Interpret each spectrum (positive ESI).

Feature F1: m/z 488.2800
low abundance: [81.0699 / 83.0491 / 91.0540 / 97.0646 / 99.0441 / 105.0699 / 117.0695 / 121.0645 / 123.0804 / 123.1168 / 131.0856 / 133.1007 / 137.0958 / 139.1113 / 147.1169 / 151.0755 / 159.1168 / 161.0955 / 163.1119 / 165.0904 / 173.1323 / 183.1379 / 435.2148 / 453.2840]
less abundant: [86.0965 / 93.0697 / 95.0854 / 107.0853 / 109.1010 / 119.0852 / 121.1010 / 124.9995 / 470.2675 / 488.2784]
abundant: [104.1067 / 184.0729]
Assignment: Formula candidates: C31H38NO4+ (score 0.58, explains 92%); C26H43NNaO4S+ (score 0.12, explains 100%). Under C31H38NO4+: fragments: 470.2675 C31H36NO3+, 159.1168 C12H15+, 139.1113 C9H15O+, 131.0856 C10H11+, 121.0645 C8H9O+, 119.0852 C9H11+, 109.1010 C8H13+, 107.0853 C8H11+, 104.1067 C5H14NO+, 97.0646 C6H9O+, 95.0854 C7H11+, 93.0697 C7H9+, 91.0540 C7H7+, 86.0965 C5H12N+, 83.0491 C5H7O+, 81.0699 C6H9+. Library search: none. RT = 8.8 min

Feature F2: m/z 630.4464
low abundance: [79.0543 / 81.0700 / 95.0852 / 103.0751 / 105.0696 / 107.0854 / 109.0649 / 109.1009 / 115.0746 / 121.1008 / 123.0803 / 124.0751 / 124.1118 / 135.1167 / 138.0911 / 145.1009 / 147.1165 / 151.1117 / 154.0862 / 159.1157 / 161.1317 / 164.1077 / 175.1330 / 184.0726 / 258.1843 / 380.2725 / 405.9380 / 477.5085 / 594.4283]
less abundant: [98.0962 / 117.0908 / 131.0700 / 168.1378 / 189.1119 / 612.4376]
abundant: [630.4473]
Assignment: Best ion formula, uncertain: C36H60N3O6+. RT = 8.9 min.
Annotated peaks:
- 630.4473 = C36H60N3O6+ (precursor)
- 612.4376 = C36H58N3O5+ (H2O lost)
- 258.1843 = C17H24NO+
- 189.1119 = C9H17O4+
- 184.0726 = C9H12O4+•
- 175.1330 = C9H19O3+
- 168.1378 = C10H18NO+
- 161.1317 = C12H17+
- 159.1157 = C12H15+
- 154.0862 = C8H12NO2+
- 151.1117 = C10H15O+
- 147.1165 = C11H15+
- 138.0911 = C8H12NO+
- 135.1167 = C10H15+
- 131.0700 = C6H11O3+
- 124.1118 = C8H14N+
- 124.0751 = C7H10NO+
- 123.0803 = C8H11O+
- 117.0908 = C6H13O2+
- 115.0746 = C6H11O2+
- 109.1009 = C8H13+
- 109.0649 = C7H9O+
- 107.0854 = C8H11+
- 105.0696 = C8H9+
- 103.0751 = C5H11O2+
- 98.0962 = C6H12N+
- 95.0852 = C7H11+
- 81.0700 = C6H9+
- 79.0543 = C6H7+
Candidates, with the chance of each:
- CCC1C=CCCC2(CC3CCC4C(C(=O)OCCCCCCCCCCCCCC(=O)O)C5(CCCC(C)O5)NC(=[N+]34)N2)O1 as [M+H]+ (7%)
- CC1NC(CC(CC=O)C2CCCC(CO)CCC(O)(CC(=O)O)CNC3(C)CCNC(Cc4cccc(c4)C2)C3)CCC1O as [M+H]+ (in silico) (5%)
- none of these (88%)

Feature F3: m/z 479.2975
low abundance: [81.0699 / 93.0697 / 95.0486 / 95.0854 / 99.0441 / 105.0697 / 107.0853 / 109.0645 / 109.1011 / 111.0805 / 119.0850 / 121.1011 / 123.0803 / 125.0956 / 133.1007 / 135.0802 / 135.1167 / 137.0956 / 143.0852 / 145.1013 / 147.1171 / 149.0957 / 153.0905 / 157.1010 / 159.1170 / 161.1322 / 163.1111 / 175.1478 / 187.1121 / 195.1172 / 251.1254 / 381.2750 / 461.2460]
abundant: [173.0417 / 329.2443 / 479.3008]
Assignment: Fragments with one fitting formula: 107.0853 C8H11+, 95.0854 C7H11+, 93.0697 C7H9+, 81.0699 C6H9+. Formula candidates: C25H44NaO7+ (score 0.24, explains 100%). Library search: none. RT = 9.0 min

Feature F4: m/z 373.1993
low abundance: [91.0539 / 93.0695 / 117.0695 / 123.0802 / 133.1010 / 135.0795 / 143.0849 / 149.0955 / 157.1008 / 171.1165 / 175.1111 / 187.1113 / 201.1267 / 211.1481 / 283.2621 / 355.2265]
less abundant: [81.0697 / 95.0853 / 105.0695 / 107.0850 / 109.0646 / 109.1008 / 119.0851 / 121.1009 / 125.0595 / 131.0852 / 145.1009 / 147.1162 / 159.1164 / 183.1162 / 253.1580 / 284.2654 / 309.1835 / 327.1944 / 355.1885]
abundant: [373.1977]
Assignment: Neutral losses: H2O to 355.1885, CH2O2 to 327.1944, CH2O2 + H2O to 309.1835. Fragments with one fitting formula: 171.1165 C13H15+, 159.1164 C12H15+, 157.1008 C12H13+, 149.0955 C10H13O+, 147.1162 C11H15+, 143.0849 C11H11+, 131.0852 C10H11+, 125.0595 C7H9O2+, 123.0802 C8H11O+, 119.0851 C9H11+, 117.0695 C9H9+, 109.1008 C8H13+, 109.0646 C7H9O+, 107.0850 C8H11+, 105.0695 C8H9+, 95.0853 C7H11+, 93.0695 C7H9+, 91.0539 C7H7+, 81.0697 C6H9+. No formula scored well. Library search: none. RT = 9.2 min

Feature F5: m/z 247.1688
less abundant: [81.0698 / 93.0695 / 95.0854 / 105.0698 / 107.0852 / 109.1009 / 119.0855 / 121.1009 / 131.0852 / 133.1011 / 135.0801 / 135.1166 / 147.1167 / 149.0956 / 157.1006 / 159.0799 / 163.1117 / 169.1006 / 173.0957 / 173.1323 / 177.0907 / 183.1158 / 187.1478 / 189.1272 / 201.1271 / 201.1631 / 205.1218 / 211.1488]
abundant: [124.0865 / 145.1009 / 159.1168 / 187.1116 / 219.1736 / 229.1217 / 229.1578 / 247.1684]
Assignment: Ion formula C16H23O2+; adduct and structure open. RT = 9.3 min.
Annotated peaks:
- 247.1684 = C16H23O2+ (precursor)
- 229.1578 = C16H21O+ (H2O lost)
- 219.1736 = C15H23O+ (CO lost)
- 205.1218 = C13H17O2+ (C3H6 lost)
- 201.1631 = C15H21+ (CH2O2 lost)
- 201.1271 = C14H17O+ (C2H6O lost)
- 189.1272 = C13H17O+ (C3H6O lost)
- 187.1478 = C14H19+ (C2H4O2 lost)
- 187.1116 = C13H15O+ (C3H8O lost)
- 183.1158 = C14H15+ (C2H8O2 lost)
- 177.0907 = C11H13O2+ (C5H10 lost)
- 173.1323 = C13H17+ (C3H6O2 lost)
- 173.0957 = C12H13O+ (C4H10O lost)
- 169.1006 = C13H13+ (C3H10O2 lost)
- 163.1117 = C11H15O+ (C5H8O lost)
- 159.1168 = C12H15+ (C4H8O2 lost)
- 159.0799 = C11H11O+ (C5H12O lost)
- 157.1006 = C12H13+ (C4H10O2 lost)
- 149.0956 = C10H13O+ (C6H10O lost)
- 147.1167 = C11H15+
- 135.1166 = C10H15+
- 135.0801 = C9H11O+
- 131.0852 = C10H11+
- 119.0855 = C9H11+
- 109.1009 = C8H13+
- 107.0852 = C8H11+
- 105.0698 = C8H9+
- 95.0854 = C7H11+
- 93.0695 = C7H9+
- 81.0698 = C6H9+

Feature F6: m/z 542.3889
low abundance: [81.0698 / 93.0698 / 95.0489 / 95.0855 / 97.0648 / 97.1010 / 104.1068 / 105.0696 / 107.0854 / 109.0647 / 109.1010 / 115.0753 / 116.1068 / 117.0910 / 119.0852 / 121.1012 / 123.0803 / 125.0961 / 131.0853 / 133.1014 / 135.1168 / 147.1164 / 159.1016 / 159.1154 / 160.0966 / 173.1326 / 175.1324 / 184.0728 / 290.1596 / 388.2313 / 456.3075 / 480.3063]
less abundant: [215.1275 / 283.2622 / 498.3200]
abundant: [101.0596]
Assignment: Formula candidates: C26H56NO10+ (score 0.51, explains 87%). Under C26H56NO10+: assigned ions: 283.2622 C18H35O2+, 215.1275 C11H19O4+, 125.0961 C8H13O+, 117.0910 C6H13O2+, 107.0854 C8H11+, 101.0596 C5H9O2+, 95.0855 C7H11+. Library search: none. RT = 9.4 min

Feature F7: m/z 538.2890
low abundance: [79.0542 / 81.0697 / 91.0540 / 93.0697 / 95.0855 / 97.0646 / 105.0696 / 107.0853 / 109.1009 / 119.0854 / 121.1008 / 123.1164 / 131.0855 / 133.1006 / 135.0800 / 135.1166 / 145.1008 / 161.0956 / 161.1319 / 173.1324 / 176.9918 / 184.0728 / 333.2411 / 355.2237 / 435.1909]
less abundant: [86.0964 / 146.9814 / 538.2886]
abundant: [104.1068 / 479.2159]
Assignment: A weak lead: LPC 18:4, C26H46NO7P, [M+Na]+. RT = 9.5 min.
Annotated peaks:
- 538.2886 = C26H46NNaO7P+ (precursor)
- 479.2159 = C23H37NaO7P+ (C3H9N lost)
- 146.9814 = C2H5NaO4P+
- 104.1068 = C5H14NO+
- 86.0964 = C5H12N+

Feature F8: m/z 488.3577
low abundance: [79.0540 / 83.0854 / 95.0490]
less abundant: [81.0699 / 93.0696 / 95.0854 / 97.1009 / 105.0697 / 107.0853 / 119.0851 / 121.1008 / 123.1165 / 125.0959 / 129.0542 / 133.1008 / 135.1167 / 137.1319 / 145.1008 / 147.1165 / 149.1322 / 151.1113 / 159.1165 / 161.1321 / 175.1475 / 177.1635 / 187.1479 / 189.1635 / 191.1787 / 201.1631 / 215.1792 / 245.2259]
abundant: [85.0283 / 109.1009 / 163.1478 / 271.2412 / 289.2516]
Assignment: Likely formula C26H46O7 ([M+NH4]+, ion C26H50NO7+). RT = 9.5 min.
Annotated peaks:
- 245.2259 = C18H29+
- 215.1792 = C16H23+
- 201.1631 = C15H21+
- 191.1787 = C14H23+
- 189.1635 = C14H21+
- 187.1479 = C14H19+
- 177.1635 = C13H21+
- 175.1475 = C13H19+
- 163.1478 = C12H19+
- 161.1321 = C12H17+
- 159.1165 = C12H15+
- 151.1113 = C10H15O+
- 149.1322 = C11H17+
- 147.1165 = C11H15+
- 137.1319 = C10H17+
- 135.1167 = C10H15+
- 129.0542 = C6H9O3+
- 125.0959 = C8H13O+
- 123.1165 = C9H15+
- 119.0851 = C9H11+
- 109.1009 = C8H13+
- 107.0853 = C8H11+
- 105.0697 = C8H9+
- 97.1009 = C7H13+
- 95.0854 = C7H11+
- 95.0490 = C6H7O+
- 93.0696 = C7H9+
- 85.0283 = C4H5O2+
- 83.0854 = C6H11+
- 81.0699 = C6H9+
- 79.0540 = C6H7+

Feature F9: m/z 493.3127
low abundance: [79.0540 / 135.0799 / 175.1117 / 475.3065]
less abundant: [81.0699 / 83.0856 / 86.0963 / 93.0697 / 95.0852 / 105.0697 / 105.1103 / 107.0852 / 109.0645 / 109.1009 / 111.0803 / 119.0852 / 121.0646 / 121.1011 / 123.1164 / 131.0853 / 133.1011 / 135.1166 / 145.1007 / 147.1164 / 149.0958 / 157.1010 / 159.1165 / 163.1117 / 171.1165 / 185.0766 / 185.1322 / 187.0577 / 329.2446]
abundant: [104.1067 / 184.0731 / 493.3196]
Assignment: Fragments with one fitting formula: 171.1165 C13H15+, 163.1117 C11H15O+, 159.1165 C12H15+, 157.1010 C12H13+, 149.0958 C10H13O+, 147.1164 C11H15+, 135.1166 C10H15+, 135.0799 C9H11O+, 131.0853 C10H11+, 123.1164 C9H15+, 121.0646 C8H9O+, 119.0852 C9H11+, 111.0803 C7H11O+, 109.1009 C8H13+, 109.0645 C7H9O+, 107.0852 C8H11+, 105.0697 C8H9+, 104.1067 C5H14NO+, 95.0852 C7H11+, 93.0697 C7H9+, 86.0963 C5H12N+, 83.0856 C6H11+, 81.0699 C6H9+, 79.0540 C6H7+. No formula scored well. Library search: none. RT = 9.5 min

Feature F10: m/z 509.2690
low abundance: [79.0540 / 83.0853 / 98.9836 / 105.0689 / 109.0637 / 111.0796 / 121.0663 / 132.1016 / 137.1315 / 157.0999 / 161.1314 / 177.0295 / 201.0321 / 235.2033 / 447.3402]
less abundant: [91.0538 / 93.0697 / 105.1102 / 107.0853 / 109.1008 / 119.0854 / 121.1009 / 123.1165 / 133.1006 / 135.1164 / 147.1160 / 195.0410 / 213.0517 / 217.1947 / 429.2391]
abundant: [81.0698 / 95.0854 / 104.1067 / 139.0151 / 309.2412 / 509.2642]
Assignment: Fragments with one fitting formula: 147.1160 C11H15+, 135.1164 C10H15+, 132.1016 C6H14NO2+, 123.1165 C9H15+, 119.0854 C9H11+, 109.1008 C8H13+, 107.0853 C8H11+, 104.1067 C5H14NO+, 95.0854 C7H11+, 93.0697 C7H9+, 91.0538 C7H7+, 83.0853 C6H11+, 81.0698 C6H9+, 79.0540 C6H7+. No formula scored well. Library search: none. RT = 9.6 min

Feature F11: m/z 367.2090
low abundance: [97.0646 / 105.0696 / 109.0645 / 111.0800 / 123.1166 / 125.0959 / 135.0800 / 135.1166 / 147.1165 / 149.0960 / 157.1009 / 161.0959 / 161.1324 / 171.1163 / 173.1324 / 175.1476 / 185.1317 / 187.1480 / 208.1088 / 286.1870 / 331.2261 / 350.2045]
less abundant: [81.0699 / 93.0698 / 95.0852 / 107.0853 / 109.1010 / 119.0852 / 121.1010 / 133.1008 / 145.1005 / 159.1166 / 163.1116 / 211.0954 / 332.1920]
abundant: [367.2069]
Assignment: Likely formula C18H32O6 ([M+Na]+, ion C18H32NaO6+). This ion alone may not settle the call. RT = 9.6 min.
Annotated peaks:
- 367.2069 = C18H32NaO6+ (precursor)
- 211.0954 = C11H15O4+
- 187.1480 = C14H19+
- 185.1317 = C14H17+
- 175.1476 = C13H19+
- 173.1324 = C13H17+
- 171.1163 = C13H15+
- 163.1116 = C11H15O+
- 161.1324 = C12H17+
- 161.0959 = C11H13O+
- 159.1166 = C12H15+
- 157.1009 = C12H13+
- 149.0960 = C10H13O+
- 147.1165 = C11H15+
- 135.1166 = C10H15+
- 135.0800 = C9H11O+
- 125.0959 = C8H13O+
- 123.1166 = C9H15+
- 119.0852 = C9H11+
- 111.0800 = C7H11O+
- 109.1010 = C8H13+
- 109.0645 = C7H9O+
- 107.0853 = C8H11+
- 105.0696 = C8H9+
- 97.0646 = C6H9O+
- 95.0852 = C7H11+
- 93.0698 = C7H9+
- 81.0699 = C6H9+

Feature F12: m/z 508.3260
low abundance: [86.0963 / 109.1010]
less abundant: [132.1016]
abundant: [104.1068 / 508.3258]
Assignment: [M+H]+ of C28H45NO7; probably CCC=CCC=CCC=CCC=CCC=CCC(=O)OCC(O)COC(OCC[N+](C)(C)C)C(=O)[O-] or a near isomer. RT = 9.6 min.
Annotated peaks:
- 508.3258 = C28H46NO7+ (precursor)
- 132.1016 = C6H14NO2+
- 104.1068 = C5H14NO+
Candidates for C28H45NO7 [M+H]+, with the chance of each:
- CCC=CCC=CCC=CCC=CCC=CCC(=O)OCC(O)COC(OCC[N+](C)(C)C)C(=O)[O-] (71%)
- none of these (29%)

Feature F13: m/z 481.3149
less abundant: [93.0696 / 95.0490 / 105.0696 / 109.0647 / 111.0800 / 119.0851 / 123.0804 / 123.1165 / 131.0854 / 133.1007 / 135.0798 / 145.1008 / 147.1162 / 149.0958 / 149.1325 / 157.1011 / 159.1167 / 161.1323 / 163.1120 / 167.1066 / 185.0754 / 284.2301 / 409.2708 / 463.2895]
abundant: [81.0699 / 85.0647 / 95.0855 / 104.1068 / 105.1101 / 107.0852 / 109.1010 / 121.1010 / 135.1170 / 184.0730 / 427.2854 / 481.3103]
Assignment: Fragments with one fitting formula: 167.1066 C10H15O2+, 161.1323 C12H17+, 159.1167 C12H15+, 157.1011 C12H13+, 149.1325 C11H17+, 149.0958 C10H13O+, 147.1162 C11H15+, 135.1170 C10H15+, 135.0798 C9H11O+, 131.0854 C10H11+, 123.1165 C9H15+, 123.0804 C8H11O+, 119.0851 C9H11+, 111.0800 C7H11O+, 109.1010 C8H13+, 109.0647 C7H9O+, 107.0852 C8H11+, 105.0696 C8H9+, 104.1068 C5H14NO+, 95.0855 C7H11+, 95.0490 C6H7O+, 93.0696 C7H9+, 85.0647 C5H9O+, 81.0699 C6H9+. No formula scored well. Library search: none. RT = 9.6 min

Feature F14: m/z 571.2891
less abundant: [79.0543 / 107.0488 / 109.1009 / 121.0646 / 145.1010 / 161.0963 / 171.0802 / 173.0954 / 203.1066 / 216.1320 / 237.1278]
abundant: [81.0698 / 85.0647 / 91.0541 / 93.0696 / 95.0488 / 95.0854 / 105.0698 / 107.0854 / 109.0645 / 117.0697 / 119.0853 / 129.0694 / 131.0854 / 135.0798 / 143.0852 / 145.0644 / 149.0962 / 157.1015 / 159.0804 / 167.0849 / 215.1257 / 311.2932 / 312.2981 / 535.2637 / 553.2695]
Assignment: Ion formula C32H43O9+; adduct and structure open. A better scan would help confirm this. RT = 9.7 min.
Annotated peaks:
- 237.1278 = C17H17O+
- 203.1066 = C13H15O2+
- 173.0954 = C12H13O+
- 171.0802 = C12H11O+
- 167.0849 = C13H11+
- 161.0963 = C11H13O+
- 159.0804 = C11H11O+
- 157.1015 = C12H13+
- 149.0962 = C10H13O+
- 145.0644 = C10H9O+
- 143.0852 = C11H11+
- 135.0798 = C9H11O+
- 131.0854 = C10H11+
- 129.0694 = C10H9+
- 121.0646 = C8H9O+
- 119.0853 = C9H11+
- 117.0697 = C9H9+
- 109.1009 = C8H13+
- 109.0645 = C7H9O+
- 107.0854 = C8H11+
- 107.0488 = C7H7O+
- 105.0698 = C8H9+
- 95.0854 = C7H11+
- 95.0488 = C6H7O+
- 93.0696 = C7H9+
- 91.0541 = C7H7+
- 85.0647 = C5H9O+
- 81.0698 = C6H9+
- 79.0543 = C6H7+

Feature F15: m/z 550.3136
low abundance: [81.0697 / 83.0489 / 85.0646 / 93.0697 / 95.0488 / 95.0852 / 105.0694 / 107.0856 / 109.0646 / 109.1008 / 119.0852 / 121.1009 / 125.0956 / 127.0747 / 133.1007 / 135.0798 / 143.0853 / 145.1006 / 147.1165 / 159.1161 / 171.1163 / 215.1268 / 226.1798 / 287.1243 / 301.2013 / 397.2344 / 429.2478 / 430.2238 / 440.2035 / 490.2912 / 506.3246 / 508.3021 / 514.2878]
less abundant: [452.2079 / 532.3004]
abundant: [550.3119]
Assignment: Best ion formula, uncertain: C31H45NNaO6+. This ion alone may not settle the call. RT = 9.8 min.
Annotated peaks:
- 550.3119 = C31H45NNaO6+ (precursor)
- 532.3004 = C31H43NNaO5+ (H2O lost)
- 508.3021 = C29H43NNaO5+ (C2H2O lost)
- 506.3246 = C30H45NNaO4+ (CO2 lost)
- 490.2912 = C29H41NNaO4+ (C2H4O2 lost)
- 440.2035 = C23H31NNaO6+
- 429.2478 = C23H36NNaO5+•
- 397.2344 = C23H34NaO4+
- 301.2013 = C16H29O5+
- 287.1243 = C15H20NaO4+
- 226.1798 = C13H24NO2+
- 215.1268 = C11H19O4+
- 171.1163 = C13H15+
- 159.1161 = C12H15+
- 147.1165 = C11H15+
- 143.0853 = C11H11+
- 135.0798 = C9H11O+
- 127.0747 = C7H11O2+
- 125.0956 = C8H13O+
- 119.0852 = C9H11+
- 109.1008 = C8H13+
- 109.0646 = C7H9O+
- 107.0856 = C8H11+
- 105.0694 = C8H9+
- 95.0852 = C7H11+
- 95.0488 = C6H7O+
- 93.0697 = C7H9+
- 85.0646 = C5H9O+
- 83.0489 = C5H7O+
- 81.0697 = C6H9+

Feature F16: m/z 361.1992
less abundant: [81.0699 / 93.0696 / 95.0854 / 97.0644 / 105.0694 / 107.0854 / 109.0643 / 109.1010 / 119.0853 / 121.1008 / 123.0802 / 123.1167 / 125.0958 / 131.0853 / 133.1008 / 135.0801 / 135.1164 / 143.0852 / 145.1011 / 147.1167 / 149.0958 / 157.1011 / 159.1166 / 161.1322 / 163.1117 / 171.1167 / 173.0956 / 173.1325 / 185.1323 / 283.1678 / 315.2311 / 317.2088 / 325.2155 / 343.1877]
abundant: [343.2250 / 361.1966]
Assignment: Neutral losses: H2O to 343.1877, CO2 to 317.2088. Fragments with one fitting formula: 173.1325 C13H17+, 171.1167 C13H15+, 163.1117 C11H15O+, 161.1322 C12H17+, 159.1166 C12H15+, 157.1011 C12H13+, 149.0958 C10H13O+, 147.1167 C11H15+, 143.0852 C11H11+, 135.1164 C10H15+, 135.0801 C9H11O+, 131.0853 C10H11+, 125.0958 C8H13O+, 123.1167 C9H15+, 123.0802 C8H11O+, 119.0853 C9H11+, 109.1010 C8H13+, 109.0643 C7H9O+, 107.0854 C8H11+, 105.0694 C8H9+, 97.0644 C6H9O+, 95.0854 C7H11+, 93.0696 C7H9+, 81.0699 C6H9+. No formula scored well. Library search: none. RT = 9.8 min
